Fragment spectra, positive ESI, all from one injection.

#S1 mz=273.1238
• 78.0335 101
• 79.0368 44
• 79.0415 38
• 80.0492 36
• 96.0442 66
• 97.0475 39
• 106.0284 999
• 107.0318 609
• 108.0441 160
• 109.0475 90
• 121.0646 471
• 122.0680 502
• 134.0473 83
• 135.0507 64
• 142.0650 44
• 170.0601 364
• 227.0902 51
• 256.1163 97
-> [M+H]+ of C15H16N2O3; a weak lead is COc1ccc(C(O)CNC(=O)c2cccnc2)cc1 or something close to it. Likely class: Pyridines and derivatives. (p = 0.51). tR 5.7 min.
Chance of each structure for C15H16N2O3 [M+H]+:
  COc1ccc(C(O)CNC(=O)c2cccnc2)cc1 (0.35)
  other (0.65)
Peak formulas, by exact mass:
  170.0601 = C11H8NO+
  142.0650 = C10H8N+
  121.0646 = C8H9O+
  108.0441 = C6H6NO+
  106.0284 = C6H4NO+
  96.0442 = C5H6NO+
  78.0335 = C5H4N+

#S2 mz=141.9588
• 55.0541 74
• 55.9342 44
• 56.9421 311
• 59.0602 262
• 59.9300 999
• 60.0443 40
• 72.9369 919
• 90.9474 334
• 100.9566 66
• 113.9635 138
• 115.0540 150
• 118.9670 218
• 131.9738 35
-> Likely inorganic or metal-containing ion. (p = 0.80). tR 5.7 min.

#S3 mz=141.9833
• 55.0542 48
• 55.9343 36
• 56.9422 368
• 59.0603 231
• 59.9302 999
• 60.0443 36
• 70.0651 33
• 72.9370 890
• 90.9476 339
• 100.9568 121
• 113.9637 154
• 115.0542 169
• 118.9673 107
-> Likely inorganic or metal-containing ion. (p = 0.80). tR 5.7 min.

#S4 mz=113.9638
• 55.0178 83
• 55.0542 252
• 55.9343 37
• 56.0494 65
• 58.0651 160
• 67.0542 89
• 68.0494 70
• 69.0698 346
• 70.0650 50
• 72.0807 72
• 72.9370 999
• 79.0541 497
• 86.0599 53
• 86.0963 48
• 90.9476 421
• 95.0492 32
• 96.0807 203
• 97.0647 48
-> Probably not a sample metabolite as such: iron adduct ion, FeC2H4NO+. A better scan would help confirm this. (p = 0.95). tR 5.8 min.

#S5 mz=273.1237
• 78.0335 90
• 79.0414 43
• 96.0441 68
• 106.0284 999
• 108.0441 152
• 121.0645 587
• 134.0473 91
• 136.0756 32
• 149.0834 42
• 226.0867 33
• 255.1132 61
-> [M+H]+ of C15H16N2O3; a weak lead is COc1ccc(C(O)CNC(=O)c2cccnc2)cc1 or something close to it. Likely class: Pyridines and derivatives. (p = 0.51). tR 5.8 min.
Chance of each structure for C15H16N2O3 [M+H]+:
  COc1ccc(C(O)CNC(=O)c2cccnc2)cc1 (0.33)
  other (0.67)
Peak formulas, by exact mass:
  255.1132 = C15H15N2O2+
  121.0645 = C8H9O+
  108.0441 = C6H6NO+
  106.0284 = C6H4NO+
  96.0441 = C5H6NO+
  78.0335 = C5H4N+

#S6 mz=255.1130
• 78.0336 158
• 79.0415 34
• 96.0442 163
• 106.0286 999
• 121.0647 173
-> [M+H-H2O]+ of C15H16N2O3; best candidate, uncertain: COc1ccc(C(O)CNC(=O)c2cccnc2)cc1. (p = 0.51). tR 5.8 min.
Chance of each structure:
  COc1ccc(C(O)CNC(=O)c2cccnc2)cc1 as [M+H-H2O]+ (0.51)
  N-[(Z)-2-(4-methoxyphenyl)ethenyl]pyridine-3-carboxamide, COc1ccc(C=CNC(=O)c2cccnc2)cc1 as [M+H]+ (0.07)
  other (0.42)
Peak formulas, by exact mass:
  121.0647 = C8H9O+
  106.0286 = C6H4NO+
  96.0442 = C5H6NO+
  78.0336 = C5H4N+

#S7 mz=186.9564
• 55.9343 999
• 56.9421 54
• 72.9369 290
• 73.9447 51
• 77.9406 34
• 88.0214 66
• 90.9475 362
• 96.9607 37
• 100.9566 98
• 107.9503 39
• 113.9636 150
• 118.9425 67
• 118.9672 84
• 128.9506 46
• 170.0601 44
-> Likely inorganic or metal-containing ion. (p = 0.80). tR 5.8 min.

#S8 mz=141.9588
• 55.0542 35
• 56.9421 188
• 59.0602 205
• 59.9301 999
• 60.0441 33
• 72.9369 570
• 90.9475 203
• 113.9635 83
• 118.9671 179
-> Likely inorganic or metal-containing ion. (p = 0.80). tR 5.8 min.

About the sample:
Sample origin: Piper
MS platform: Orbitrap ID-X
Preparation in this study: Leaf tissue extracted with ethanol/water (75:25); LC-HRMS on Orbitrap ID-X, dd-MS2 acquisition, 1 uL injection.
This injection: extract: ethanol/water 75:25; material: leaf; method: LC-HRMS Orbitrap ID-X, dd-MS2, 1 uL injection
Study: Piper Plants LC-HRMS Screening
Accession: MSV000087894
